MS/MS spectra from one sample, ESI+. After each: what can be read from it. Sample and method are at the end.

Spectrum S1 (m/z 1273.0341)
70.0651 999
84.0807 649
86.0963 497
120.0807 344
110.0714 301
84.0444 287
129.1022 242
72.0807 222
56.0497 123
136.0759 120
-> Small ions: 136.0759 C8H10NO+, 129.1022 C6H13N2O+, 120.0807 C8H10N+, 110.0714 C5H8N3+, 86.0963 C5H12N+, 84.0807 C5H10N+, 84.0444 C4H6NO+, 72.0807 C4H10N+, 70.0651 C4H8N+, 56.0497 C3H6N+. Retention 5.0 min.

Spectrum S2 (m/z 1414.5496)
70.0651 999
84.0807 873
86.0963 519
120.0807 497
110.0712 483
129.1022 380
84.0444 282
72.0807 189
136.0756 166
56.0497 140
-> Small ions: 136.0756 C8H10NO+, 129.1022 C6H13N2O+, 120.0807 C8H10N+, 110.0712 C5H8N3+, 86.0963 C5H12N+, 84.0807 C5H10N+, 84.0444 C4H6NO+, 72.0807 C4H10N+, 70.0651 C4H8N+, 56.0497 C3H6N+. Retention 5.0 min.

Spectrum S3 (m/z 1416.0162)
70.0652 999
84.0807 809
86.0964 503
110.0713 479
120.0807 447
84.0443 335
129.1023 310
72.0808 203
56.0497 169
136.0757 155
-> Small ions: 136.0757 C8H10NO+, 129.1023 C6H13N2O+, 120.0807 C8H10N+, 110.0713 C5H8N3+, 86.0964 C5H12N+, 84.0807 C5H10N+, 84.0443 C4H6NO+, 72.0808 C4H10N+, 70.0652 C4H8N+, 56.0497 C3H6N+. Retention 5.0 min.

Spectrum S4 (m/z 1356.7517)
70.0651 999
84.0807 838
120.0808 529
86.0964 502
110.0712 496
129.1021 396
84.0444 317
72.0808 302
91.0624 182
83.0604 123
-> Small ions: 129.1021 C6H13N2O+, 120.0808 C8H10N+, 110.0712 C5H8N3+, 86.0964 C5H12N+, 84.0807 C5H10N+, 84.0444 C4H6NO+, 83.0604 C4H7N2+, 72.0808 C4H10N+, 70.0651 C4H8N+. Retention 5.0 min.

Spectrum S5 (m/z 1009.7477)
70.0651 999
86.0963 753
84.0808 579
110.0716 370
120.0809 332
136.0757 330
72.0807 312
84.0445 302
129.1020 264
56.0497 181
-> Small ions: 136.0757 C8H10NO+, 129.1020 C6H13N2O+, 120.0809 C8H10N+, 110.0716 C5H8N3+, 86.0963 C5H12N+, 84.0808 C5H10N+, 84.0445 C4H6NO+, 72.0807 C4H10N+, 70.0651 C4H8N+, 56.0497 C3H6N+. Retention 5.0 min.

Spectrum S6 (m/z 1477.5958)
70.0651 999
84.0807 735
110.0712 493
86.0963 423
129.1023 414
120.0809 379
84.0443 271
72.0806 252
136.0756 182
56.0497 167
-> Small ions: 136.0756 C8H10NO+, 129.1023 C6H13N2O+, 120.0809 C8H10N+, 110.0712 C5H8N3+, 86.0963 C5H12N+, 84.0807 C5H10N+, 84.0443 C4H6NO+, 72.0806 C4H10N+, 70.0651 C4H8N+, 56.0497 C3H6N+. Retention 5.0 min.

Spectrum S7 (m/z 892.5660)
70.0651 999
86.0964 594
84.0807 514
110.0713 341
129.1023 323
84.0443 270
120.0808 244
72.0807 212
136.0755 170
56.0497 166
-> Small ions: 136.0755 C8H10NO+, 129.1023 C6H13N2O+, 120.0808 C8H10N+, 110.0713 C5H8N3+, 86.0964 C5H12N+, 84.0807 C5H10N+, 84.0443 C4H6NO+, 72.0807 C4H10N+, 70.0651 C4H8N+, 56.0497 C3H6N+. Retention 5.1 min.

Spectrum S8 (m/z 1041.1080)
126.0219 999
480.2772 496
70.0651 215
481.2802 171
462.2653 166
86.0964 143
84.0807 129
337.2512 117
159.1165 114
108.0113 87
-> Small ions: 159.1165 C12H15+, 86.0964 C5H12N+, 84.0807 C5H10N+, 70.0651 C4H8N+. Retention 5.1 min.

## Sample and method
Organism: Mus musculus
Acquired on: Q Exactive
Run details: material: ileum; extract: 70% methanol
Study: BAAT knockout mouse metabolome
